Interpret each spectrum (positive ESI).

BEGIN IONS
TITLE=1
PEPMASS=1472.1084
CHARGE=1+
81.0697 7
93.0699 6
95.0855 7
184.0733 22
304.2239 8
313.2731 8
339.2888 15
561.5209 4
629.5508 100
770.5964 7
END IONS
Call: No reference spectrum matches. Formula: undetermined. By mass alone: 95.0855 C7H11+, 93.0699 C7H9+, 81.0697 C6H9+. Retention time: 351 s. Collision energy 30.

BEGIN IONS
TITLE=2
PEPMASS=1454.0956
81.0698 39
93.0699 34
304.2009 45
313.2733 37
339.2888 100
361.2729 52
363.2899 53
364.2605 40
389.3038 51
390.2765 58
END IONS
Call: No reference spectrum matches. Formula: undetermined. By mass alone: 93.0699 C7H9+, 81.0698 C6H9+. Retention time: 351 s. Collision energy 30.

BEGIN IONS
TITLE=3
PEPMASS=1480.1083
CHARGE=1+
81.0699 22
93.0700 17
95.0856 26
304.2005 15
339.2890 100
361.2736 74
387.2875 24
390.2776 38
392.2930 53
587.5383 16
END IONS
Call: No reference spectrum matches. Formula: undetermined. By mass alone: 95.0856 C7H11+, 93.0700 C7H9+, 81.0699 C6H9+. Retention time: 354 s. Collision energy 30.

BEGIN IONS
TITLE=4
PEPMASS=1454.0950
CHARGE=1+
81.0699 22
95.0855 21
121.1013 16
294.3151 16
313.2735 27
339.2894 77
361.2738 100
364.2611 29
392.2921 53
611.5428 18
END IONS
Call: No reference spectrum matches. Formula: undetermined. By mass alone: 121.1013 C9H13+, 95.0855 C7H11+, 81.0699 C6H9+. Retention time: 356 s. Collision energy 30.

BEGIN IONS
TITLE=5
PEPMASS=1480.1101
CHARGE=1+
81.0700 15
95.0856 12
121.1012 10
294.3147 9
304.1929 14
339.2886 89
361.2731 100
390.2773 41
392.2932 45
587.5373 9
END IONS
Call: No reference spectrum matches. Formula: undetermined. By mass alone: 121.1012 C9H13+, 95.0856 C7H11+, 81.0700 C6H9+. Retention time: 358 s. Collision energy 30.

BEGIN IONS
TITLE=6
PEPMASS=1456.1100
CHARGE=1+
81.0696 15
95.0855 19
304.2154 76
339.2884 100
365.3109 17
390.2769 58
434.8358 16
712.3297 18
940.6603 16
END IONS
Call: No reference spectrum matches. Formula: undetermined. By mass alone: 95.0855 C7H11+, 81.0696 C6H9+. Retention time: 359 s. Collision energy 30.

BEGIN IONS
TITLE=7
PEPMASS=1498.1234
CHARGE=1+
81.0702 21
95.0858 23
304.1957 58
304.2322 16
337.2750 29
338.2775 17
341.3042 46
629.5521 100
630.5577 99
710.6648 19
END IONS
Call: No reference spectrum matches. Formula: undetermined. By mass alone: 95.0858 C7H11+, 81.0702 C6H9+. Retention time: 363 s. Collision energy 30.

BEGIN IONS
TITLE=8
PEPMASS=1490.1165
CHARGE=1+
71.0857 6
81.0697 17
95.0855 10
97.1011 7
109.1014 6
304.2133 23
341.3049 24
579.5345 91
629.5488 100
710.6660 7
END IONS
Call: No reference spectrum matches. Formula: undetermined. By mass alone: 109.1014 C8H13+, 97.1011 C7H13+, 95.0855 C7H11+, 81.0697 C6H9+, 71.0857 C5H11+. Retention time: 366 s. Collision energy 30.

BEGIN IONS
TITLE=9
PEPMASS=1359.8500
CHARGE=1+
151.0884 3
226.0696 4 C8H13NNaO5+
304.2205 4
365.1071 1
388.1221 4
832.6630 6
873.8088 1
994.7141 58
1156.7698 12 C60H111NNaO18+
1359.8484 100 C68H124N2NaO23+ (precursor)
END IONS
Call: [M+Na]+ of C68H124N2O23; a weak lead is CCCCCCCCC=CCCCCCCCCCCCCCC(=O)NC(COC1OC(CO)C(OC2OC(CO)C(O)C(OC3OC(CO)C(O)C(OC4OC(CO)C(O)C(O)C4O)C3NC(C)=O)C2O)C(O)C1O)C(O)C=CCCCCCCCCCCCCC or something close to it. Class: Sphingolipids. (p = 0.51). Retention time: 368 s. Collision energy 30.

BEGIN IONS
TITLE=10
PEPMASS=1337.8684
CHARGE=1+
126.0552 21 C6H8NO2+
186.0763 8 C8H12NO4+
204.0867 21 C8H14NO5+
252.2691 10 C17H34N+
264.2684 100 C18H34N+
282.2780 13 C18H36NO+
304.2182 11 C23H28+•
612.6105 4
630.6197 24
954.7265 4
END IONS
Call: [M+H]+ of C68H124N2O23; a weak lead is GA1 d18:1/24:1, CCCCCCCCC=CCCCCCCCCCCCCCC(=O)NC(COC1OC(CO)C(OC2OC(CO)C(OC3OC(CO)C(O)C(OC4OC(CO)C(O)C(O)C4O)C3NC(C)=O)C(O)C2O)C(O)C1O)C(O)C=CCCCCCCCCCCCCC or something close to it. Class: Sphingolipids. (p = 0.52). Retention time: 368 s. Collision energy 30.
Candidates for C68H124N2O23 [M+H]+, with the chance of each: Gb4Cer d18:1/24:1, CCCCCCCCC=CCCCCCCCCCCCCCC(=O)NC(COC1OC(CO)C(OC2OC(CO)C(OC3OC(CO)C(O)C(OC4OC(CO)C(O)C(O)C4NC(C)=O)C3O)C(O)C2O)C(O)C1O)C(O)C=CCCCCCCCCCCCCC, p=0.11 | GA1 d18:1/24:1, CCCCCCCCC=CCCCCCCCCCCCCCC(=O)NC(COC1OC(CO)C(OC2OC(CO)C(OC3OC(CO)C(O)C(OC4OC(CO)C(O)C(O)C4O)C3NC(C)=O)C(O)C2O)C(O)C1O)C(O)C=CCCCCCCCCCCCCC, p=0.03 | not listed, p=0.86

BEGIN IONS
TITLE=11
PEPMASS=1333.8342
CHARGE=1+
226.0697 5
304.2150 5
347.0948 1
365.1067 2
388.1234 2 C16H22NO10+
710.5523 1
806.6534 5
968.6995 47
1130.7598 8 C60H108NO18+
1333.8320 100 C66H122N2NaO23+ (precursor)
END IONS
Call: [M+Na]+ of C66H122N2O23; a weak lead is CCCCCCCCCCCCCC=CC(O)C(COC1OC(CO)C(OC2OC(CO)C(O)C(OC3OC(CO)C(O)C(OC4OC(CO)C(O)C(O)C4O)C3NC(C)=O)C2O)C(O)C1O)NC(=O)CCCCCCCCCCCCCCCCCCCCC or something close to it. Class: Sphingolipids. (p = 0.52). Retention time: 369 s. Collision energy 30.

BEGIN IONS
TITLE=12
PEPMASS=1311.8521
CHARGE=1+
126.0549 19 C6H8NO2+
204.0862 26 C8H14NO5+
264.2686 100 C18H34N+
282.2783 7 C18H36NO+
304.1950 7
304.2346 6
586.5942 5
604.6022 32
928.6950 5 C48H98NO15+
1090.7469 6 C54H108NO20+
END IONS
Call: [M+H]+ of C66H122N2O23; a weak lead is GA1 d18:1/22:0, CCCCCCCCCCCCCC=CC(O)C(COC1OC(CO)C(OC2OC(CO)C(OC3OC(CO)C(O)C(OC4OC(CO)C(O)C(O)C4O)C3NC(C)=O)C(O)C2O)C(O)C1O)NC(=O)CCCCCCCCCCCCCCCCCCCCC or something close to it. Class: Sphingolipids. (p = 0.53). Retention time: 370 s. Collision energy 30.

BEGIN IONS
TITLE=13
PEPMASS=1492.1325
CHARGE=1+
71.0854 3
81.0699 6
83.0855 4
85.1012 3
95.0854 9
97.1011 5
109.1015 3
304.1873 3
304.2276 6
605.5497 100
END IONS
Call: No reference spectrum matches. Formula: undetermined. By mass alone: 97.1011 C7H13+, 95.0854 C7H11+, 81.0699 C6H9+. Retention time: 370 s. Collision energy 30.

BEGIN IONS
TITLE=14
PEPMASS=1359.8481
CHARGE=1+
151.0866 4 C8H11N2O+
151.1021 2
226.0681 4 C8H13NNaO5+
347.0959 3
365.1066 3
388.1211 4 C14H23NNaO10+
832.6631 8
994.7159 58
1156.7686 10 C60H111NNaO18+
1359.8483 100 C68H124N2NaO23+ (precursor)
END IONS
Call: [M+Na]+ of C68H124N2O23; a weak lead is CCCCCCCCC=CCCCCCCCCCCCCCC(=O)NC(COC1OC(CO)C(OC2OC(CO)C(O)C(OC3OC(CO)C(O)C(OC4OC(CO)C(O)C(O)C4O)C3NC(C)=O)C2O)C(O)C1O)C(O)C=CCCCCCCCCCCCCC or something close to it. Class: Sphingolipids. (p = 0.51). Retention time: 372 s. Collision energy 30.

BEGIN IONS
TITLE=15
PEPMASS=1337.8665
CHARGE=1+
126.0549 22 C6H8NO2+
204.0865 32 C8H14NO5+
252.2691 11 C17H34N+
264.2684 100 C18H34N+
282.2794 12 C18H36NO+
612.6052 11
630.6187 47
954.7205 8
1116.7788 10 C60H110NO17+
1337.8466 11
END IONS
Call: [M+H]+ of C68H124N2O23; a weak lead is GA1 d18:1/24:1, CCCCCCCCC=CCCCCCCCCCCCCCC(=O)NC(COC1OC(CO)C(OC2OC(CO)C(OC3OC(CO)C(O)C(OC4OC(CO)C(O)C(O)C4O)C3NC(C)=O)C(O)C2O)C(O)C1O)C(O)C=CCCCCCCCCCCCCC or something close to it. Class: Sphingolipids. (p = 0.53). Retention time: 373 s. Collision energy 30.
Candidates for C68H124N2O23 [M+H]+, with the chance of each: Gb4Cer d18:1/24:1, CCCCCCCCC=CCCCCCCCCCCCCCC(=O)NC(COC1OC(CO)C(OC2OC(CO)C(OC3OC(CO)C(O)C(OC4OC(CO)C(O)C(O)C4NC(C)=O)C3O)C(O)C2O)C(O)C1O)C(O)C=CCCCCCCCCCCCCC, p=0.11 | GA1 d18:1/24:1, CCCCCCCCC=CCCCCCCCCCCCCCC(=O)NC(COC1OC(CO)C(OC2OC(CO)C(OC3OC(CO)C(O)C(OC4OC(CO)C(O)C(O)C4O)C3NC(C)=O)C(O)C2O)C(O)C1O)C(O)C=CCCCCCCCCCCCCC, p=0.03 | not listed, p=0.86

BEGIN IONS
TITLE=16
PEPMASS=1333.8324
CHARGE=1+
226.0686 4 C8H13NNaO5+
304.1933 1
347.0956 3
365.1039 4
388.1224 5
806.6509 9
968.7006 64
1130.7523 10 C58H109NNaO18+
1333.8330 100 C66H122N2NaO23+ (precursor)
END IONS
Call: [M+Na]+ of C66H122N2O23; a weak lead is CCCCCCCCCCCCCC=CC(O)C(COC1OC(CO)C(OC2OC(CO)C(O)C(OC3OC(CO)C(O)C(OC4OC(CO)C(O)C(O)C4O)C3NC(C)=O)C2O)C(O)C1O)NC(=O)CCCCCCCCCCCCCCCCCCCCC or something close to it. Class: Sphingolipids. (p = 0.52). Retention time: 374 s. Collision energy 30.

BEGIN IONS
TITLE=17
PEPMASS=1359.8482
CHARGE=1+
151.0875 4 C8H11N2O+
226.0688 3 C8H13NNaO5+
304.2237 3 C17H31NNaO2+
347.0956 1
365.1071 2
388.1232 3
832.6660 5
994.7160 46
1156.7615 8
1359.8473 100 C68H124N2NaO23+ (precursor)
END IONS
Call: [M+Na]+ of C68H124N2O23; a weak lead is CCCCCCCCC=CCCCCCCCCCCCCCC(=O)NC(COC1OC(CO)C(OC2OC(CO)C(O)C(OC3OC(CO)C(O)C(OC4OC(CO)C(O)C(O)C4O)C3NC(C)=O)C2O)C(O)C1O)C(O)C=CCCCCCCCCCCCCC or something close to it. Class: Sphingolipids. (p = 0.51). Retention time: 374 s. Collision energy 30.

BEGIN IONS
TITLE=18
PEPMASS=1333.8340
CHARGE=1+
226.0695 3 C8H13NNaO5+
304.2220 6
365.1050 2
712.1129 2
806.6498 3
874.9924 2
968.7009 52
1130.7617 9
1309.6823 2
1333.8334 100 C66H122N2NaO23+ (precursor)
END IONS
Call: [M+Na]+ of C66H122N2O23; a weak lead is CCCCCCCCCCCCCC=CC(O)C(COC1OC(CO)C(OC2OC(CO)C(O)C(OC3OC(CO)C(O)C(OC4OC(CO)C(O)C(O)C4O)C3NC(C)=O)C2O)C(O)C1O)NC(=O)CCCCCCCCCCCCCCCCCCCCC or something close to it. Class: Sphingolipids. (p = 0.52). Retention time: 376 s. Collision energy 30.

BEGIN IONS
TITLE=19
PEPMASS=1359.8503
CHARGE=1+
151.0883 3
304.1937 7 C21H24N2+•
304.2343 4
388.1200 4 C14H23NNaO10+
467.3311 2
710.9729 3
832.6630 3
994.7147 52
1156.7621 4
1359.8486 100 C68H124N2NaO23+ (precursor)
END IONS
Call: [M+Na]+ of C68H124N2O23; a weak lead is CCCCCCCCC=CCCCCCCCCCCCCCC(=O)NC(COC1OC(CO)C(OC2OC(CO)C(O)C(OC3OC(CO)C(O)C(OC4OC(CO)C(O)C(O)C4O)C3NC(C)=O)C2O)C(O)C1O)C(O)C=CCCCCCCCCCCCCC or something close to it. Class: Sphingolipids. (p = 0.50). Retention time: 377 s. Collision energy 30.

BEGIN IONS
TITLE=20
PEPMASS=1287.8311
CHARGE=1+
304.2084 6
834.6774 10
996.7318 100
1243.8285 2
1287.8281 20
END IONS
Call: [M+Na]+ of C65H120N2O21; a weak lead is GM3 d20:1/22:0, CCCCCCCCCCCCCCCC=CC(O)C(COC1OC(CO)C(OC2OC(CO)C(O)C(OC3(C(=O)O)CC(O)C(NC(C)=O)C(C(O)C(O)CO)O3)C2O)C(O)C1O)NC(=O)CCCCCCCCCCCCCCCCCCCCC or something close to it. Class: Sphingolipids. (p = 0.51). Retention time: 378 s. Collision energy 30.
Candidates for C65H120N2O21 [M+Na]+, with the chance of each: GM3 d18:1/24:0, CCCCCCCCCCCCCC=CC(O)C(COC1OC(CO)C(OC2OC(CO)C(O)C(OC3(C(=O)O)CC(O)C(NC(C)=O)C(C(O)C(O)CO)O3)C2O)C(O)C1O)NC(=O)CCCCCCCCCCCCCCCCCCCCCCC, p=0.14 | CCCCCCCCCCCCCCCCCCCCCC=CC(O)C(COC1OC(CO)C(OC2OC(CO)C(O)C(OC3(C(=O)O)CC(O)C(NC(C)=O)C(C(O)C(O)CO)O3)C2O)C(O)C1O)NC(=O)CCCCCCCCCCCCCCC, p=0.05 | CCCCCCCCCCCCCCCCCCCC=CC(O)C(COC1OC(CO)C(OC2OC(CO)C(O)C(OC3(C(=O)O)CC(O)C(NC(C)=O)C(C(O)C(O)CO)O3)C2O)C(O)C1O)NC(=O)CCCCCCCCCCCCCCCCC, p=0.04 | GM3 d20:1/22:0, CCCCCCCCCCCCCCCC=CC(O)C(COC1OC(CO)C(OC2OC(CO)C(O)C(OC3(C(=O)O)CC(O)C(NC(C)=O)C(C(O)C(O)CO)O3)C2O)C(O)C1O)NC(=O)CCCCCCCCCCCCCCCCCCCCC, p=0.03 | not listed, p=0.74

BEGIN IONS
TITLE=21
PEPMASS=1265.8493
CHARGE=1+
137.1705 2
252.2693 8 C17H34N+
264.2687 100 C18H34N+
264.7080 2
274.0924 7 C11H16NO7+
282.2792 13 C18H36NO+
304.2164 11
614.6171 10
632.6362 27
794.6846 12 C48H92NO7+
END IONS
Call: [M+H]+ of C65H120N2O21; a weak lead is GM3 d18:1/24:0, CCCCCCCCCCCCCC=CC(O)C(COC1OC(CO)C(OC2OC(CO)C(O)C(OC3(C(=O)O)CC(O)C(NC(C)=O)C(C(O)C(O)CO)O3)C2O)C(O)C1O)NC(=O)CCCCCCCCCCCCCCCCCCCCCCC or something close to it. Class: Sphingolipids. (p = 0.64). Retention time: 378 s. Collision energy 30.
Candidates for C65H120N2O21 [M+H]+, with the chance of each: GM3 d18:1/24:0, CCCCCCCCCCCCCC=CC(O)C(COC1OC(CO)C(OC2OC(CO)C(O)C(OC3(C(=O)O)CC(O)C(NC(C)=O)C(C(O)C(O)CO)O3)C2O)C(O)C1O)NC(=O)CCCCCCCCCCCCCCCCCCCCCCC, p=0.64 | not listed, p=0.36

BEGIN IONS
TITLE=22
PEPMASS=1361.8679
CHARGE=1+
226.0686 3 C8H13NNaO5+
304.2297 3
347.0943 2
388.1235 5 C16H22NO10+
710.9929 3
834.6833 7
859.3976 2
996.7321 56
1158.7855 10 C60H113NNaO18+
1361.8625 100 C68H126N2NaO23+ (precursor)
END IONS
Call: Ion C68H126N2NaO23+, likely [M+Na]+ of C68H126N2O23; structure open. (p = 0.86). Retention time: 408 s. Collision energy 30.
Candidates for C68H126N2O23 [M+Na]+, with the chance of each: iGb4Cer d18:1/24:0, CCCCCCCCCCCCCC=CC(O)C(COC1OC(CO)C(OC2OC(CO)C(O)C(OC3OC(CO)C(O)C(OC4OC(CO)C(O)C(O)C4NC(C)=O)C3O)C2O)C(O)C1O)NC(=O)CCCCCCCCCCCCCCCCCCCCCCC, p=0.05 | Gb4Cer d18:1/24:0, CCCCCCCCCCCCCC=CC(O)C(COC1OC(CO)C(OC2OC(CO)C(OC3OC(CO)C(O)C(OC4OC(CO)C(O)C(O)C4NC(C)=O)C3O)C(O)C2O)C(O)C1O)NC(=O)CCCCCCCCCCCCCCCCCCCCCCC, p=0.05 | not listed, p=0.90

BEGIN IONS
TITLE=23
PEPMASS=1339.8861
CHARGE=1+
84.0446 6 C4H6NO+
126.0548 9 C6H8NO2+
186.0757 5 C8H12NO4+
204.0872 25 C8H14NO5+
252.2697 6 C17H34N+
264.2686 100 C18H34N+
282.2789 18 C18H36NO+
304.2152 23 C18H28N2O2+•
632.6348 33
1118.7876 16 C60H112NO17+
END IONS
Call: [M+H]+ of C68H126N2O23; a weak lead is GA1 d18:1/24:0, CCCCCCCCCCCCCC=CC(O)C(COC1OC(CO)C(OC2OC(CO)C(OC3OC(CO)C(O)C(OC4OC(CO)C(O)C(O)C4O)C3NC(C)=O)C(O)C2O)C(O)C1O)NC(=O)CCCCCCCCCCCCCCCCCCCCCCC or something close to it. Class: Sphingolipids. (p = 0.52). Retention time: 408 s. Collision energy 30.
Candidates for C68H126N2O23 [M+H]+, with the chance of each: Gb4Cer d18:1/24:0, CCCCCCCCCCCCCC=CC(O)C(COC1OC(CO)C(OC2OC(CO)C(OC3OC(CO)C(O)C(OC4OC(CO)C(O)C(O)C4NC(C)=O)C3O)C(O)C2O)C(O)C1O)NC(=O)CCCCCCCCCCCCCCCCCCCCCCC, p=0.09 | GA1 d18:1/24:0, CCCCCCCCCCCCCC=CC(O)C(COC1OC(CO)C(OC2OC(CO)C(OC3OC(CO)C(O)C(OC4OC(CO)C(O)C(O)C4O)C3NC(C)=O)C(O)C2O)C(O)C1O)NC(=O)CCCCCCCCCCCCCCCCCCCCCCC, p=0.03 | not listed, p=0.88

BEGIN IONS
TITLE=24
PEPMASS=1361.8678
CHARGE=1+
226.0686 3 C8H13NNaO5+
304.1915 2 C18H26NO3+
304.2290 3
347.0956 3
388.1235 6 C16H22NO10+
834.6762 11
996.7311 59
1033.4758 2
1158.7833 9 C60H113NNaO18+
1361.8652 100 C68H126N2NaO23+ (precursor)
END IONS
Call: Ion C68H126N2NaO23+, likely [M+Na]+ of C68H126N2O23; structure open. (p = 0.86). Retention time: 412 s. Collision energy 30.
Candidates for C68H126N2O23 [M+Na]+, with the chance of each: iGb4Cer d18:1/24:0, CCCCCCCCCCCCCC=CC(O)C(COC1OC(CO)C(OC2OC(CO)C(O)C(OC3OC(CO)C(O)C(OC4OC(CO)C(O)C(O)C4NC(C)=O)C3O)C2O)C(O)C1O)NC(=O)CCCCCCCCCCCCCCCCCCCCCCC, p=0.05 | Gb4Cer d18:1/24:0, CCCCCCCCCCCCCC=CC(O)C(COC1OC(CO)C(OC2OC(CO)C(OC3OC(CO)C(O)C(OC4OC(CO)C(O)C(O)C4NC(C)=O)C3O)C(O)C2O)C(O)C1O)NC(=O)CCCCCCCCCCCCCCCCCCCCCCC, p=0.05 | not listed, p=0.90

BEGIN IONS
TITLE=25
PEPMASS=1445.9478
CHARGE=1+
81.0701 21 C6H9+
95.0853 15 C7H11+
109.1010 10 C8H13+
256.9580 15 C3H8NaO8P2+
274.9693 100 C3H10NaO9P2+
304.1956 12
573.4882 36
599.5034 31
847.4516 34
873.4683 31
END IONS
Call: Ion C79H140NaO17P2+, likely [M+Na]+ of C79H140O17P2; structure open. Class: Glycerophospholipids. (p = 0.70). Retention time: 527 s. Collision energy 30.

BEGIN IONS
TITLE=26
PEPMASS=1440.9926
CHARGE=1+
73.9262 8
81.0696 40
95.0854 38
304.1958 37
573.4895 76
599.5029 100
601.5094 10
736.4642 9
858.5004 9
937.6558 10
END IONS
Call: Ion formula probably C79H144NO17P2+. Some main peaks are unassigned, so the spectrum may be mixed. Retention time: 527 s. Collision energy 30.

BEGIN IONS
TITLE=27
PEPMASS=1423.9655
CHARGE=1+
81.0699 65 C6H9+
83.0853 20 C6H11+
93.0697 23 C7H9+
95.0857 53 C7H11+
107.0855 17 C8H11+
109.1007 22 C8H13+
121.1007 22 C9H13+
304.2174 22
573.4876 100
599.5054 91
END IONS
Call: The ion is C79H141O17P2+. Class: Glycerophospholipids. (p = 0.96). Retention time: 527 s. Collision energy 30.

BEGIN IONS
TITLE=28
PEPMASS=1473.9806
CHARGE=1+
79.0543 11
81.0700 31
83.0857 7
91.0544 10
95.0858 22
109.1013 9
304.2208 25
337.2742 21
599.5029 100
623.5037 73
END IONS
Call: The ion is C83H143O17P2+. Some main peaks are unassigned, so the spectrum may be mixed. Retention time: 528 s. Collision energy 30.

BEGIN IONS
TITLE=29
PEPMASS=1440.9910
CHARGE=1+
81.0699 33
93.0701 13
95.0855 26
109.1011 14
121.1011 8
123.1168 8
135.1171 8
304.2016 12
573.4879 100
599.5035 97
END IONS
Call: Ion formula probably C79H144NO17P2+. Some main peaks are unassigned, so the spectrum may be mixed. Retention time: 529 s. Collision energy 30.

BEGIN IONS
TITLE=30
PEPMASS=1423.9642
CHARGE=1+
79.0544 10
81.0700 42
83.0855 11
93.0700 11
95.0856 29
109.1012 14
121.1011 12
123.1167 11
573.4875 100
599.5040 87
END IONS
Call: The ion is C79H141O17P2+. Some main peaks are unassigned, so the spectrum may be mixed. Retention time: 532 s. Collision energy 30.

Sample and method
Species: Homo sapiens
Instrument: Thermo Q Exactive HF hybrid Orbitrap
Study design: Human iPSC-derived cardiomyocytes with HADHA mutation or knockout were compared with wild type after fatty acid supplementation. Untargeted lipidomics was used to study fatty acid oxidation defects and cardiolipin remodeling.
Time: 6 days
Mass range: highmz
Genotype: HADHA knockout
Material: iPSC-derived cardiomyocytes
Method: reversed phase C18, positive mode
Treatment: fatty acid supplementation
Project: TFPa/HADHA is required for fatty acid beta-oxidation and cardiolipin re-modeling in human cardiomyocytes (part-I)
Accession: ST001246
